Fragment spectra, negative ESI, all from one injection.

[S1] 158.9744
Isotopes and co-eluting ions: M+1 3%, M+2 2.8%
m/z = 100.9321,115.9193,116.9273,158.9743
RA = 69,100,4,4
Reads as inorganic or metal-containing ion. (p = 0.80). RT 15.4 min. Collision energy 21.5.

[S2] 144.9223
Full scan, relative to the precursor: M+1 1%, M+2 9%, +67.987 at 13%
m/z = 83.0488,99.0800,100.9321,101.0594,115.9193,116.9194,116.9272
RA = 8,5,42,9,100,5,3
Reads as inorganic or metal-containing ion. (p = 0.80). RT 15.4 min. Collision energy 21.5.

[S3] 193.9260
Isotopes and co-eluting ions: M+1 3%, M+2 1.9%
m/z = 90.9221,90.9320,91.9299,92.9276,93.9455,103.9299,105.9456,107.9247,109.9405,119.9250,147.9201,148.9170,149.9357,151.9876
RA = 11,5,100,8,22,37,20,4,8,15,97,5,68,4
Reads as inorganic or metal-containing ion. (p = 0.80). RT 15.4 min. Collision energy 21.5.

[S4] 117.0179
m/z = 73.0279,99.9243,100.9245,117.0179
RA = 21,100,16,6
Reads as inorganic or metal-containing ion. (p = 0.80) The spectrum may be mixed. RT 15.4 min. Collision energy 21.5.

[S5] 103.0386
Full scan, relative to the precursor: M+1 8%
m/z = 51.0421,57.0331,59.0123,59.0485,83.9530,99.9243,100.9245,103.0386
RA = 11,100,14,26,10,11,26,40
Precursor loses CO2 to 59.0485, CH2O2 to 57.0331. RT 15.4 min. Collision energy 21.5.

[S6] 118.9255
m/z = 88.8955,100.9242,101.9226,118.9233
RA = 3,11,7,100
Reads as inorganic or metal-containing ion. A better scan would help confirm this. (p = 0.78) The spectrum may be mixed. RT 15.4 min. Collision energy 21.5.

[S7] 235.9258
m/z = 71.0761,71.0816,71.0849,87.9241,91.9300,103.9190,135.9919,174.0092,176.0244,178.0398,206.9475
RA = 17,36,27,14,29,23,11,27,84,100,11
Reads as inorganic or metal-containing ion. A better scan would help confirm this. (p = 0.78) The spectrum may be mixed. RT 15.4 min. Collision energy 21.5.

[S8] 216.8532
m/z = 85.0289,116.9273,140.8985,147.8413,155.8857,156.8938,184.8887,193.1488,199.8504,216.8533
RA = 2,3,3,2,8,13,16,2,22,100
Reads as inorganic or metal-containing ion. (p = 0.80). RT 15.4 min. Collision energy 21.5.

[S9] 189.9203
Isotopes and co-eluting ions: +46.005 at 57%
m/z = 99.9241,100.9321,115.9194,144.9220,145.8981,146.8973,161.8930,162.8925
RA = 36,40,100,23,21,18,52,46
Reads as inorganic or metal-containing ion. (p = 0.80). RT 15.4 min. Collision energy 21.5.

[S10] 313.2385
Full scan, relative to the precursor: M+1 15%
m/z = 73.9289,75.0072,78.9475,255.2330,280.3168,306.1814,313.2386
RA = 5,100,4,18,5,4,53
Tentative composition C18H33O4-. Some main peaks are unassigned, so the spectrum may be mixed. RT 15.4 min. Collision energy 21.5.

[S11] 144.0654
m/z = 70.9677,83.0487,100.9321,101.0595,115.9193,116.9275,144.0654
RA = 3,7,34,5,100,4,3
Reads as inorganic or metal-containing ion. (p = 0.80). RT 15.4 min. Collision energy 21.5.

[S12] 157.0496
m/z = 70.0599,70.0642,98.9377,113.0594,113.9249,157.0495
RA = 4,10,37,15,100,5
Reads as inorganic or metal-containing ion. (p = 0.80) The spectrum may be mixed. RT 15.4 min. Collision energy 21.5.

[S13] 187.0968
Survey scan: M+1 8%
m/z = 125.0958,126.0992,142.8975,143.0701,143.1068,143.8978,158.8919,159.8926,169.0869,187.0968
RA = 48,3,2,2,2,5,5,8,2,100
Reads as inorganic or metal-containing ion. A better scan would help confirm this. (p = 0.78). RT 15.4 min. Collision energy 21.5.

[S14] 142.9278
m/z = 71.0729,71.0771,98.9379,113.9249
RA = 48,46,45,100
Reads as inorganic or metal-containing ion. A better scan would help confirm this. (p = 0.78) The spectrum may be mixed. RT 15.4 min. Collision energy 21.5.

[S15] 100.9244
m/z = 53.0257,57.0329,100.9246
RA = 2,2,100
Reads as inorganic or metal-containing ion. A better scan would help confirm this. (p = 0.77) The spectrum may be mixed. RT 15.4 min. Collision energy 21.5.

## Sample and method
Sample origin: Solanum lycopersicum
Instrument: Thermo Q Exactive Plus Orbitrap
Preparation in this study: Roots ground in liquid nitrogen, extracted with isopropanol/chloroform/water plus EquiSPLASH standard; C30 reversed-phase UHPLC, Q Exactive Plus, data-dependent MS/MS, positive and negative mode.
Sample metadata: extract: isopropanol/chloroform/methanol lipid extraction; material: roots; method: C30 reversed phase, negative mode; treatment: control (no waterlogging); strain: Moneymaker
Dataset: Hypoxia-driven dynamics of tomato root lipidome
